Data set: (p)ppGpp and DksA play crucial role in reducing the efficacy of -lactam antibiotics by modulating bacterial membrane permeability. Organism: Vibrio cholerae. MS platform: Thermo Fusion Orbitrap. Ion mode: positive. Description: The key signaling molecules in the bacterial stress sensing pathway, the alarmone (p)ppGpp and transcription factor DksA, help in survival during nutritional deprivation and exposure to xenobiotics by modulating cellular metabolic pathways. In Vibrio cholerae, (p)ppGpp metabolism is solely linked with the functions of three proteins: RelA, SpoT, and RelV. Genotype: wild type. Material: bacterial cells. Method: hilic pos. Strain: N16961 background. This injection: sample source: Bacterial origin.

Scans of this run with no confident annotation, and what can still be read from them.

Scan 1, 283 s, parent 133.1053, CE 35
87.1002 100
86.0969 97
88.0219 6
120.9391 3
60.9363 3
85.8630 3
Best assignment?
The ion is C6H14NO2+. The selected precursor is its M+1 isotope peak.

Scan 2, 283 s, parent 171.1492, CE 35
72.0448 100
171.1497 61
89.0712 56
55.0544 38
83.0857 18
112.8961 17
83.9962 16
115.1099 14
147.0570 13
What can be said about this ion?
[M+H]+ of C9H18N2O; best candidate, uncertain: 3-Cyclohexyl-1,1-dimethylurea, CN(C)C(=O)NC1CCCCC1.
Peak assignments: 55.0544 C4H7+ | 72.0448 C3H6NO+ (loss of C6H13N) | 83.0857 C6H11+ (loss of C3H8N2O) | 89.0712 C3H9N2O+ (loss of C6H10) | 171.1497 precursor
Structure candidates for C9H18N2O [M+H]+, most likely first: 3-Cyclohexyl-1,1-dimethylurea, CN(C)C(=O)NC1CCCCC1 (59%) | N,N,4,4,6-pentamethyl-5,6-dihydro-1,3-oxazin-2-amine, CC1CC(C)(C)N=C(N(C)C)O1 (5%) | something else (36%)

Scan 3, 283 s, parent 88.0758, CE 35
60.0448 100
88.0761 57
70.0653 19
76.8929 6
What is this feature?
C4H10NO+; most likely C4H9NO as [M+H]+. No structure assigned.
Peak assignments: 60.0448 C2H6NO+ (loss of C2H4) | 70.0653 C4H8N+ (loss of H2O) | 88.0761 precursor
Structure candidates for C4H9NO [M+H]+, most likely first: N-ethylacetamide, CCNC(C)=O (30%) | Butyramide, CCCC(N)=O (12%) | N-cyclopropyl-N-methylhydroxylamine, CN(O)C1CC1 (6%) | something else (52%)

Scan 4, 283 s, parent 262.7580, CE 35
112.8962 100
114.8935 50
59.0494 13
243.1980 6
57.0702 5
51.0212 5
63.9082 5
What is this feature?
Fragments with one fitting formula: 59.0494 C3H7O+, 57.0702 C4H9+.

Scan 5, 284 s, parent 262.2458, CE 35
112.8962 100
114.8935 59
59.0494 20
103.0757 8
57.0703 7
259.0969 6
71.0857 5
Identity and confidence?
The ion is C15H33O3+. The selected precursor is its M+1 isotope peak. The spectrum may be mixed.

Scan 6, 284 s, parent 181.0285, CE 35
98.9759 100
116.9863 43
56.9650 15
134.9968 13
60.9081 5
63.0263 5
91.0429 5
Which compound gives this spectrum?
Reads as inorganic or metal-containing ion.

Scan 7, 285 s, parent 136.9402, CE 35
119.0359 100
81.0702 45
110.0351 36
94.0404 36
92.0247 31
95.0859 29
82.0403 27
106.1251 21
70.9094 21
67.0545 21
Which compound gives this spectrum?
Unassigned.

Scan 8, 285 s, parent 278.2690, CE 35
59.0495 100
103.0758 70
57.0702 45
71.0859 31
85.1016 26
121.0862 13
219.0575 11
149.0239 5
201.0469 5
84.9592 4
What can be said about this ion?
[M+NH4]+ of C15H32O3; a weak lead is 1-[2-(2-methoxyethoxy)ethoxy]decane, CCCCCCCCCCOCCOCCOC or something close to it. Class: Organooxygen compounds.
Peak assignments: 57.0702 C4H9+ | 59.0495 C3H7O+ | 71.0859 C5H11+ | 85.1016 C6H13+ | 103.0758 C5H11O2+ | 121.0862 C5H13O3+
Structure candidates for C15H32O3 [M+NH4]+, most likely first: 1-[2-(2-methoxyethoxy)ethoxy]decane, CCCCCCCCCCOCCOCCOC (52%) | 2-(1-decoxypropan-2-yloxy)ethanol, CCCCCCCCCCOCC(C)OCCO (4%) | something else (44%)

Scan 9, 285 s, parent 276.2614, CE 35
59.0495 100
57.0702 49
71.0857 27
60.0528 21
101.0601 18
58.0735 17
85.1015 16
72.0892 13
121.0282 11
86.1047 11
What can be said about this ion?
C16H35O3+; most likely C16H34O3 as [M+H]+. No structure assigned. The selected precursor is its M+1 isotope peak.

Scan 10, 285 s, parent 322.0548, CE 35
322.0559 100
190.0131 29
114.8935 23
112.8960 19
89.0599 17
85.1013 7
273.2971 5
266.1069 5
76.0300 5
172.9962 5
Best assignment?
The ion is C10H13KN5O5+. Another ion of the same compound would help confirm this.

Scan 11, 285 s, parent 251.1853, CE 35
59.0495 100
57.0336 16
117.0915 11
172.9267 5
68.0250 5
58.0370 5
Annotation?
[M+H]+ of C12H26O5; a weak lead is Tetrapropylene glycol, CC(O)COC(C)COC(C)COC(C)CO or something close to it. Class: Organooxygen compounds.
Peak assignments: 57.0336 C3H5O+ | 59.0495 C3H7O+ | 117.0915 C6H13O2+
Structure candidates for C12H26O5 [M+H]+, most likely first: Tetrapropylene glycol, CC(O)COC(C)COC(C)COC(C)CO (38%) | CC(O)COCC(C)OC(C)COCC(C)O (7%) | 1-[2-[2-(2-hydroxypropoxy)propoxy]propoxy]propan-2-ol, CC(O)COCC(C)OCC(C)OCC(C)O (6%) | 3-[3-[3-(3-hydroxypropoxy)propoxy]propoxy]propan-1-ol, OCCCOCCCOCCCOCCCO (4%) | something else (45%)

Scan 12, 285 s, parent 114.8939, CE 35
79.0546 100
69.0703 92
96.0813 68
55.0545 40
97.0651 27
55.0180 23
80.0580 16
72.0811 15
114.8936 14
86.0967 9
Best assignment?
Not annotated. The spectrum may be mixed.

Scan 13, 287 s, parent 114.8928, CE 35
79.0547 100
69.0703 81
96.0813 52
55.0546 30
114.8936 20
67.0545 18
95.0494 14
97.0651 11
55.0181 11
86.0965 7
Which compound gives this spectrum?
Unknown. The spectrum may be mixed.

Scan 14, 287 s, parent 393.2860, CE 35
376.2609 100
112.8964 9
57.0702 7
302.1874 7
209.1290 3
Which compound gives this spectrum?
[M+NH4]+ of C21H33N3O3; a weak lead is CC(C)(C)C(=O)Nc1cc(NC(=O)C(C)(C)C)cc(NC(=O)C(C)(C)C)c1 or something close to it. Class: Benzene and substituted derivatives.
Peak assignments: 57.0702 C4H9+ | 376.2609 C21H34N3O3+ (loss of NH3)
Structure candidates for C21H33N3O3 [M+NH4]+, most likely first: CC(C)(C)C(=O)Nc1cc(NC(=O)C(C)(C)C)cc(NC(=O)C(C)(C)C)c1 (36%) | something else (64%)

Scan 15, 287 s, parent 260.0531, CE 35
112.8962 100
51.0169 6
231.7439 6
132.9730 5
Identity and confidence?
Best ion formula, uncertain: C6H15NO8P+. Some main peaks are unassigned, so the spectrum may be mixed. The spectrum may be mixed.

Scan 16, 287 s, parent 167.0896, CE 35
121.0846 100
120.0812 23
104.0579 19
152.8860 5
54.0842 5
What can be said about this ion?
The ion is C9H12NO2+. The selected precursor is its M+1 isotope peak.

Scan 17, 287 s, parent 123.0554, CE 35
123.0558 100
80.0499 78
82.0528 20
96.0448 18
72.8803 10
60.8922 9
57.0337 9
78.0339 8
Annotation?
[M+H]+ of C6H6N2O; a weak lead is Nicotinamide, NC(=O)c1cccnc1 or something close to it. Class: Pyridines and derivatives. The spectrum may be mixed.
Peak assignments: 57.0337 C3H5O+ (loss of C3H2N2) | 78.0339 C5H4N+ (loss of CH3NO) | 80.0499 C5H6N+ (loss of HNCO) | 96.0448 C5H6NO+ (loss of HCN) | 123.0558 precursor
Structure candidates for C6H6N2O [M+H]+, most likely first: Nicotinamide, NC(=O)c1cccnc1 (43%) | something else (57%)

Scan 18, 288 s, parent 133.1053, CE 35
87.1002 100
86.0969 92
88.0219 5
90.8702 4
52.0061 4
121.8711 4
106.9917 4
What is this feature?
The ion is C6H14NO2+. The selected precursor is its M+1 isotope peak.

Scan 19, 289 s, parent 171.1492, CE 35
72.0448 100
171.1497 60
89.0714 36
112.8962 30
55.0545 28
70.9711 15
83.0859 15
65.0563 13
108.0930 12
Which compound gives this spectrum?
[M+H]+ of C9H18N2O; best candidate, uncertain: 3-Cyclohexyl-1,1-dimethylurea, CN(C)C(=O)NC1CCCCC1.
Peak assignments: 55.0545 C4H7+ | 72.0448 C3H6NO+ (loss of C6H13N) | 83.0859 C6H11+ (loss of C3H8N2O) | 89.0714 C3H9N2O+ (loss of C6H10) | 171.1497 precursor
Structure candidates for C9H18N2O [M+H]+, most likely first: 3-Cyclohexyl-1,1-dimethylurea, CN(C)C(=O)NC1CCCCC1 (59%) | N,N,4,4,6-pentamethyl-5,6-dihydro-1,3-oxazin-2-amine, CC1CC(C)(C)N=C(N(C)C)O1 (5%) | something else (36%)

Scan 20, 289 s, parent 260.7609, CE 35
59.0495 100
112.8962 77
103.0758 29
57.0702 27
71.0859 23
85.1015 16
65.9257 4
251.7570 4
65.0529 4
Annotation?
Fragments with one fitting formula: 59.0495 C3H7O+, 57.0702 C4H9+. The spectrum may be mixed.

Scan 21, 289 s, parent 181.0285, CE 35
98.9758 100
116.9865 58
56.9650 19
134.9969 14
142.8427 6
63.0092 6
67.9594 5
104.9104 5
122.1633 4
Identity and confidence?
Reads as inorganic or metal-containing ion.

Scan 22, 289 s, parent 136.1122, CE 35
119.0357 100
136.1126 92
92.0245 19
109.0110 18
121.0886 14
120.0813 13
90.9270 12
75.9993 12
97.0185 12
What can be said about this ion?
The ion is C9H14N+. A better scan would help confirm this. The spectrum may be mixed.

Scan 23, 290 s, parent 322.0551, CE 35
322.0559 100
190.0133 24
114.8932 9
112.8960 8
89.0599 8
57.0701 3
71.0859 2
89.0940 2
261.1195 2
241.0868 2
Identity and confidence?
C10H13KN5O5+; most likely C10H13N5O5 as [M+K]+. No structure assigned. Another ion of the same compound would help confirm this.
Peak assignments: 57.0701 C4H9+ | 71.0859 C5H11+ | 89.0599 C4H9O2+ | 190.0133 C5H5KN5O+ | 322.0559 precursor

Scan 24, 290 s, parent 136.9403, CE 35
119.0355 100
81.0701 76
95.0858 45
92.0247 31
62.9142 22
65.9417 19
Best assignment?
Unknown.

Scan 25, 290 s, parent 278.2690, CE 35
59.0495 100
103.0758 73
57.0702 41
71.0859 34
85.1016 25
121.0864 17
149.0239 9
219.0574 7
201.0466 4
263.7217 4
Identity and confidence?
[M+NH4]+ of C15H32O3; a weak lead is 1-[2-(2-methoxyethoxy)ethoxy]decane, CCCCCCCCCCOCCOCCOC or something close to it. Class: Organooxygen compounds.
Peak assignments: 57.0702 C4H9+ | 59.0495 C3H7O+ | 71.0859 C5H11+ | 85.1016 C6H13+ | 103.0758 C5H11O2+ | 121.0864 C5H13O3+
Structure candidates for C15H32O3 [M+NH4]+, most likely first: 1-[2-(2-methoxyethoxy)ethoxy]decane, CCCCCCCCCCOCCOCCOC (52%) | 2-(1-decoxypropan-2-yloxy)ethanol, CCCCCCCCCCOCC(C)OCCO (4%) | something else (44%)

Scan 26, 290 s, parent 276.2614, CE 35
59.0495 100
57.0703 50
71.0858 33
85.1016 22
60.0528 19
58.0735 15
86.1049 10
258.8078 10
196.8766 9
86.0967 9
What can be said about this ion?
C16H35O3+; most likely C16H34O3 as [M+H]+. No structure assigned. The selected precursor is its M+1 isotope peak.

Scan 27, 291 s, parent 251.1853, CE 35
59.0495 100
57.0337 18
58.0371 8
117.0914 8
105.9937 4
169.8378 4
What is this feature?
[M+H]+ of C12H26O5; a weak lead is Tetrapropylene glycol, CC(O)COC(C)COC(C)COC(C)CO or something close to it. Class: Organooxygen compounds.
Peak assignments: 57.0337 C3H5O+ | 59.0495 C3H7O+ | 117.0914 C6H13O2+
Structure candidates for C12H26O5 [M+H]+, most likely first: Tetrapropylene glycol, CC(O)COC(C)COC(C)COC(C)CO (38%) | CC(O)COCC(C)OC(C)COCC(C)O (7%) | 1-[2-[2-(2-hydroxypropoxy)propoxy]propoxy]propan-2-ol, CC(O)COCC(C)OCC(C)OCC(C)O (6%) | 3-[3-[3-(3-hydroxypropoxy)propoxy]propoxy]propan-1-ol, OCCCOCCCOCCCOCCCO (4%) | something else (45%)

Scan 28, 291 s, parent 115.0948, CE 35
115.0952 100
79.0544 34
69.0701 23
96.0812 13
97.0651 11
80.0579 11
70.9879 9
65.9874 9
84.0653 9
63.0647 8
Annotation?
[M+H]+ of C6H11NO; best candidate, uncertain: Caprolactam, OC1=NCCCCC1. The selected precursor is its M+1 isotope peak. The spectrum may be mixed.

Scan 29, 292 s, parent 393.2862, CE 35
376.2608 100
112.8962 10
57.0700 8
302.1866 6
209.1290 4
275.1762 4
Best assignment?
[M+NH4]+ of C21H33N3O3; a weak lead is CC(C)(C)C(=O)Nc1cc(NC(=O)C(C)(C)C)cc(NC(=O)C(C)(C)C)c1 or something close to it. Class: Benzene and substituted derivatives.
Peak assignments: 57.0700 C4H9+ | 209.1290 C11H17N2O2+ | 376.2608 C21H34N3O3+ (loss of NH3)
Structure candidates for C21H33N3O3 [M+NH4]+, most likely first: CC(C)(C)C(=O)Nc1cc(NC(=O)C(C)(C)C)cc(NC(=O)C(C)(C)C)c1 (36%) | something else (64%)

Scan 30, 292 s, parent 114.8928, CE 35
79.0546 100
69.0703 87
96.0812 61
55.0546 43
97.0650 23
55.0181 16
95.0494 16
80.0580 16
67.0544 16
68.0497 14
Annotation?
Unknown. The spectrum may be mixed.

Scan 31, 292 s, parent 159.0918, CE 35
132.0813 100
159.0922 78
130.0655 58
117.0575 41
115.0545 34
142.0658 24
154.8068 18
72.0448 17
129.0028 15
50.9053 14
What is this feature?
C10H11N2+; most likely C10H10N2 as [M+H]+. No structure assigned.
Peak assignments: 115.0545 C9H7+ (loss of CH4N2) | 117.0575 C8H7N+• | 130.0655 C9H8N+ (loss of CH3N) | 132.0813 C9H10N+ (loss of HCN) | 142.0658 C10H8N+ (loss of NH3) | 159.0922 precursor
Structure candidates for C10H10N2 [M+H]+, most likely first: 1,2,3,4-tetrahydropyrrolo[2,3-b]indole, c1ccc2c3c([nH]c2c1)NCC3 (14%) | something else (86%)

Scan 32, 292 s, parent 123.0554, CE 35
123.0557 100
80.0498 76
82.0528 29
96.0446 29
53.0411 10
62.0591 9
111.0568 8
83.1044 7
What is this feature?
[M+H]+ of C6H6N2O; a weak lead is Nicotinamide, NC(=O)c1cccnc1 or something close to it. Class: Pyridines and derivatives. The spectrum may be mixed.
Peak assignments: 80.0498 C5H6N+ (loss of HNCO) | 96.0446 C5H6NO+ (loss of HCN) | 123.0557 precursor
Structure candidates for C6H6N2O [M+H]+, most likely first: Nicotinamide, NC(=O)c1cccnc1 (42%) | Isonicotinamide, NC(=O)c1ccncc1 (4%) | something else (54%)

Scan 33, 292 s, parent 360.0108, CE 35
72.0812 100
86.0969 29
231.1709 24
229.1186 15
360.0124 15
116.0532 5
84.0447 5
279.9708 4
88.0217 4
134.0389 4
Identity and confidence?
Fragments with one fitting formula: 86.0969 C5H12N+, 72.0812 C4H10N+.

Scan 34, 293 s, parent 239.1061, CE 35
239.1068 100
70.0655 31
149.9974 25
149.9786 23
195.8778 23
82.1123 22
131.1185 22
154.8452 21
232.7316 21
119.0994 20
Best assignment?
[M+H]+ of C8H18N2O4S; a weak lead is 4-(2-Hydroxyethyl)-1-piperazineethanesulfonic acid, O=S(=O)(O)CCN1CCN(CCO)CC1 or something close to it.
